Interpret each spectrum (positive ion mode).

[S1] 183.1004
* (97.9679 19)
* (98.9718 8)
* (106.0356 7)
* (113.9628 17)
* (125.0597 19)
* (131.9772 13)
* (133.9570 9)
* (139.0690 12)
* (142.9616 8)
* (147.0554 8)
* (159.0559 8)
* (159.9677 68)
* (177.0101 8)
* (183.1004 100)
Likely inorganic or metal-containing ion. A better scan would help confirm this. It comes off at 0.9 min.

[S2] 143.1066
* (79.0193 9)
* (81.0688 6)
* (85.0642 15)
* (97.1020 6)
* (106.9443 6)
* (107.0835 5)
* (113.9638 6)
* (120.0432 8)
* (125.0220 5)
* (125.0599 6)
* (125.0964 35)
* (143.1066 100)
Ion C8H15O2+, likely [M+H]+ of C8H14O2; structure open. A better scan would help confirm this. It comes off at 0.9 min.
Fragment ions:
- 143.1066 = C8H15O2+ precursor
- 125.0964 = C8H13O+ (H2O lost)
- 97.1020 = C7H13+ (CH2O2 lost)
- 85.0642 = C5H9O+ (C3H6O lost)
- 81.0688 = C6H9+ (C2H6O2 lost)
Possible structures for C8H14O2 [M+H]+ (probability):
- gamma-Octanolactone, CCCCC1CCC(=O)O1, p=27%
- 1-(5-methyloxolan-2-yl)propan-2-one, CC(=O)CC1CCC(C)O1, p=9%
- 5-ethenyl-6-methyloxan-2-ol, C=CC1CCC(O)OC1C, p=4%
- 6-methyl-3,3a,5,6,7,7a-hexahydro-2H-furo[3,2-b]pyran, CC1COC2CCOC2C1, p=3%
- not listed, p=57%

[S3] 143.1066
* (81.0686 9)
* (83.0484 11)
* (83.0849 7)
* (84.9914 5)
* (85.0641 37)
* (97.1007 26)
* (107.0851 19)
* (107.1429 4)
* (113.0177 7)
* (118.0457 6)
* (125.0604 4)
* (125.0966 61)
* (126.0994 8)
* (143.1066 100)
Ion C8H15O2+, likely [M+H]+ of C8H14O2; structure open. It comes off at 0.9 min.
Fragment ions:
- 143.1066 = C8H15O2+ precursor
- 125.0966 = C8H13O+ (H2O lost)
- 107.0851 = C8H11+ (2 H2O lost)
- 97.1007 = C7H13+ (CH2O2 lost)
- 85.0641 = C5H9O+ (C3H6O lost)
- 83.0849 = C6H11+ (C2H4O2 lost)
- 83.0484 = C5H7O+ (C3H8O lost)

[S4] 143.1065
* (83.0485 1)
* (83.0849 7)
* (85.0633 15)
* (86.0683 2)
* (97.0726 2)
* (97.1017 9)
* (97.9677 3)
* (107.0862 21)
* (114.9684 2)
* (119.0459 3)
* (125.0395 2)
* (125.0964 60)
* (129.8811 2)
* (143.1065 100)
Ion C8H15O2+, likely [M+H]+ of C8H14O2; structure open. A better scan would help confirm this. It comes off at 0.9 min.
Fragment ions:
- 143.1065 = C8H15O2+ precursor
- 125.0964 = C8H13O+ (H2O lost)
- 107.0862 = C8H11+ (2 H2O lost)
- 97.1017 = C7H13+ (CH2O2 lost)
- 83.0849 = C6H11+ (C2H4O2 lost)

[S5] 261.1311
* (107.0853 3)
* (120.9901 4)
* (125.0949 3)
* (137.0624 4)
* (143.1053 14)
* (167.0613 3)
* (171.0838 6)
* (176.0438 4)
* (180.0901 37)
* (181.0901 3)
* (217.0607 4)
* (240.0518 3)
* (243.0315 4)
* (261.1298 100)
Tentative composition C10H22NaO6+. Another ion of the same compound would help confirm this. It comes off at 1.0 min.

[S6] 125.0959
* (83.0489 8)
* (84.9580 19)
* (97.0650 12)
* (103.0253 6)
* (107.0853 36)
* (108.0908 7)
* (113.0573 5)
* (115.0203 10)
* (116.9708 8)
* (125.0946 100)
Ion C8H13O+, likely [M+H]+ of C8H12O; structure open. A better scan would help confirm this. It comes off at 1.0 min.
Fragment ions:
- 125.0946 = C8H13O+ precursor
- 107.0853 = C8H11+ (H2O lost)
- 97.0650 = C6H9O+ (C2H4 lost)
- 83.0489 = C5H7O+ (C3H6 lost)
Possible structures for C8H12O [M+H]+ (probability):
- 3,6-dimethylcyclohex-3-en-1-one, CC1=CCC(C)C(=O)C1, p=17%
- 6-Methyl-3,5-heptadien-2-one, CC(=O)C=CC=C(C)C, p=16%
- 4,6-dimethylcyclohex-3-en-1-one, CC1=CCC(=O)C(C)C1, p=5%
- 3,5,5-trimethyl-2-cyclopenten-1-one, CC1=CC(=O)C(C)(C)C1, p=3%
- not listed, p=59%

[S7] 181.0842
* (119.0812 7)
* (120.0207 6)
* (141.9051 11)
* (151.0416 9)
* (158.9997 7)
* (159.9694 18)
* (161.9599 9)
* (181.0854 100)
Likely inorganic or metal-containing ion. A better scan would help confirm this. It comes off at 1.0 min.

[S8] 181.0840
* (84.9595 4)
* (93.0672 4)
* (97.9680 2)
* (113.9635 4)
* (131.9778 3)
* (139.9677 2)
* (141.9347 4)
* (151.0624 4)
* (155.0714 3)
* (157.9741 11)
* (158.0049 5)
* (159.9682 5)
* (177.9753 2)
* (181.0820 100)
Likely inorganic or metal-containing ion. A better scan would help confirm this. It comes off at 1.1 min.

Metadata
Organism or sample type: Homo sapiens
MS platform: maXis
Material: feces
Study: Danone fermentation study
